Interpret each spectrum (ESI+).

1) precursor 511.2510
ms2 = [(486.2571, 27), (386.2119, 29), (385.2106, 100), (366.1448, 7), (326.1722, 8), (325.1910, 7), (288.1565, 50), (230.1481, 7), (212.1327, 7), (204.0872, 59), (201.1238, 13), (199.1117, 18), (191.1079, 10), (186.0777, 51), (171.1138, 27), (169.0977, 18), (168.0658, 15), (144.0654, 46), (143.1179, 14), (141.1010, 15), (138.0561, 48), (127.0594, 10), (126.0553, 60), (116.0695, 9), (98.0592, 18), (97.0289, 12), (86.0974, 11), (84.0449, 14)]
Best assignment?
Low-mass fragments fit 171.1138 C8H15N2O2+, 169.0977 C8H13N2O2+, 168.0658 C8H10NO3+, 126.0553 C6H8NO2+, 97.0289 C5H5O2+, 84.0449 C4H6NO+. Eluted at 2.7 min.

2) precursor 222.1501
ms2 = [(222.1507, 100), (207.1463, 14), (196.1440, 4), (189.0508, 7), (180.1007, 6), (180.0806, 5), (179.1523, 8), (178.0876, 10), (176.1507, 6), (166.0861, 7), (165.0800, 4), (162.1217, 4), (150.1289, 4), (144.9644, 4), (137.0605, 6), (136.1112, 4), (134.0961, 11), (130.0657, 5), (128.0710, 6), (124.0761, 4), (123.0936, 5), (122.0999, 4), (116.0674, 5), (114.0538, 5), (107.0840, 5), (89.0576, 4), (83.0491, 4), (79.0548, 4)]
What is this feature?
Best ion formula, uncertain: C13H20NO2+. Eluted at 2.8 min.

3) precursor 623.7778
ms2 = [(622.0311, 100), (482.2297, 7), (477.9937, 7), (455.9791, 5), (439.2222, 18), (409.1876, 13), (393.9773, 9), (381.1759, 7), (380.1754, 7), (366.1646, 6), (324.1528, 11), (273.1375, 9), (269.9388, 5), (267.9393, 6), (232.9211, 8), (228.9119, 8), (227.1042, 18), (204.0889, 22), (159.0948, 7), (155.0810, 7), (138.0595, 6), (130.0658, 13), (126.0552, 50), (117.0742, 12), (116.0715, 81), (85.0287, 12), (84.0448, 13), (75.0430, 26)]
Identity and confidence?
Low-mass fragments fit 130.0658 C9H8N+, 126.0552 C6H8NO2+, 116.0715 C5H10NO2+, 85.0287 C4H5O2+, 84.0448 C4H6NO+. Eluted at 2.8 min.

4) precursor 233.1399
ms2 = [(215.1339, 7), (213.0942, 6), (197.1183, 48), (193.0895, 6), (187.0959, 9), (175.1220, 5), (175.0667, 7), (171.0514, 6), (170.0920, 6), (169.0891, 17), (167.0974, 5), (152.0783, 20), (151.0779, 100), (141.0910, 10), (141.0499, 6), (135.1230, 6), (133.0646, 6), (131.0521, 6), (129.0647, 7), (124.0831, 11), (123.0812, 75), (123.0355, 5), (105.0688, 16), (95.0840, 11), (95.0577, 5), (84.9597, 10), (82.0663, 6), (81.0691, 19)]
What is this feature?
Best ion formula, uncertain: C11H21O5+. This scan alone may not settle the call. Eluted at 3.0 min.

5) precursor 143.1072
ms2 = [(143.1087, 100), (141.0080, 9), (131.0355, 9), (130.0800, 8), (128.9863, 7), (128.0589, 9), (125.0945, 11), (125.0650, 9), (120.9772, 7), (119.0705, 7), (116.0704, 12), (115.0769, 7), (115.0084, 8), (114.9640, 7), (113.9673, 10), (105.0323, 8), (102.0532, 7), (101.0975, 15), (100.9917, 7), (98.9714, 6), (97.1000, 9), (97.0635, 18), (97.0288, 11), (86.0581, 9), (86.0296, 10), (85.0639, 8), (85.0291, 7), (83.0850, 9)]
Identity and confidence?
The ion is C8H15O2+. Eluted at 3.1 min.

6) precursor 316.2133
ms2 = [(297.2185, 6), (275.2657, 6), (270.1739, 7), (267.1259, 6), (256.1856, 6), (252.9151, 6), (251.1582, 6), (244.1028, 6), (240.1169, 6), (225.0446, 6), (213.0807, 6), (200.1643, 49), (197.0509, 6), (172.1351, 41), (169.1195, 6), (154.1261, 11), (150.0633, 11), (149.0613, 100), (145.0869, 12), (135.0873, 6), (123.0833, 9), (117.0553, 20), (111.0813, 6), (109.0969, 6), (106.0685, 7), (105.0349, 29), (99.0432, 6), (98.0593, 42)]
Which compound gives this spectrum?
Best ion formula, uncertain: C16H30NO5+. Eluted at 3.3 min.

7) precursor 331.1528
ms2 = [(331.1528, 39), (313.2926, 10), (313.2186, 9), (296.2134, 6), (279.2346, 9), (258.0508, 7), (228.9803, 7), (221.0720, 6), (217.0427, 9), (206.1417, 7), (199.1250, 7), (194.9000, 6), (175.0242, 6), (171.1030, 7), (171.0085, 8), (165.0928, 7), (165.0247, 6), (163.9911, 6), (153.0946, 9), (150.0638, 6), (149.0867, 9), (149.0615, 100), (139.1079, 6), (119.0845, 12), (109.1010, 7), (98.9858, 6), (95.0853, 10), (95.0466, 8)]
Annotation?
Best ion formula, uncertain: C17H24NaO5+. Much of the strong signal is not assigned to this ion. Eluted at 5.3 min.

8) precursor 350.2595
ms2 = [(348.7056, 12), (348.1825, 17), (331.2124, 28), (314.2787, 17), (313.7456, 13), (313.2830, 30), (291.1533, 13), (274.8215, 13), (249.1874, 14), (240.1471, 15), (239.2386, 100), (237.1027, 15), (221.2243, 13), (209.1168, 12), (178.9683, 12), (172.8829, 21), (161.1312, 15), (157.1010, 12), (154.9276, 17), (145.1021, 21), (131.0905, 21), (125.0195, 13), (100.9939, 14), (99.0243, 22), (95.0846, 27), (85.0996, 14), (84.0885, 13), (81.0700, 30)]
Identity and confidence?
Low-mass fragments fit 145.1021 C11H13+, 81.0700 C6H9+. Eluted at 6.8 min.

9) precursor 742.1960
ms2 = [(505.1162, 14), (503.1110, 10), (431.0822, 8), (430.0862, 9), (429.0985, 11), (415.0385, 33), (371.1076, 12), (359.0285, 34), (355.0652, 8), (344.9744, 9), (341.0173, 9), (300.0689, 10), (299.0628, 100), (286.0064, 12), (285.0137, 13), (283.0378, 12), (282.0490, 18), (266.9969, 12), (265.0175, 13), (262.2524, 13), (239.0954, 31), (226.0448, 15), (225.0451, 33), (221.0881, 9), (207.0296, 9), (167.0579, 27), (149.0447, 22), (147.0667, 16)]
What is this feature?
Likely siloxane background ion. (p = 0.95). Eluted at 9.0 min.

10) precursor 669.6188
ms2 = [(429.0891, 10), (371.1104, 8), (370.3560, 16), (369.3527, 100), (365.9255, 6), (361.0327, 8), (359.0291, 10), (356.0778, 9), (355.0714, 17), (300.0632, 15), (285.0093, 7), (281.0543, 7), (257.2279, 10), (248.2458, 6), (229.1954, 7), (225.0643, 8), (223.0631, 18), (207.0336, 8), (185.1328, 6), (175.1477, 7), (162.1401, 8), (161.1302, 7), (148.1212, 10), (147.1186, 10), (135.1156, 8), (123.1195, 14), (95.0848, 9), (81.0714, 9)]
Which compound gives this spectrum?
Best ion formula, uncertain: C45H81O3+. This scan alone may not settle the call. (p = 0.80). Eluted at 9.8 min.
Ranked candidates for C45H80O3 [M+H]+: CCCCCCC(O)CCCCCCCCCCC(=O)OC1CCC2(C)C(=CCC3C2CCC2(C)C(C(C)CCCC(C)C)CCC32)C1, p=28% | CCCCCCCCCCCCCCCCCOC(=O)OC1CCC2(C)C(=CCC3C2CCC2(C)C(C(C)CCCC(C)C)CCC32)C1, p=6% | CC(C)CCCC(C)C1CCC2C3CC=C4CC(OC(=O)CCCCCCCCCCCCCCCCCO)CCC4(C)C3CCC12C, p=4% | something else, p=62%
Annotated peaks: 185.1328 C14H17+ | 229.1954 C17H25+ | 257.2279 C19H29+ | 369.3527 C27H45+

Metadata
Organism: Homo sapiens
Mass spectrometer: maXis
Sample: cesarean delivery: No; treatment: antibiotic use: <1 month; extract: 90% ethanol; clinical group: rotavirus vaccine responder; material: stool
Dataset: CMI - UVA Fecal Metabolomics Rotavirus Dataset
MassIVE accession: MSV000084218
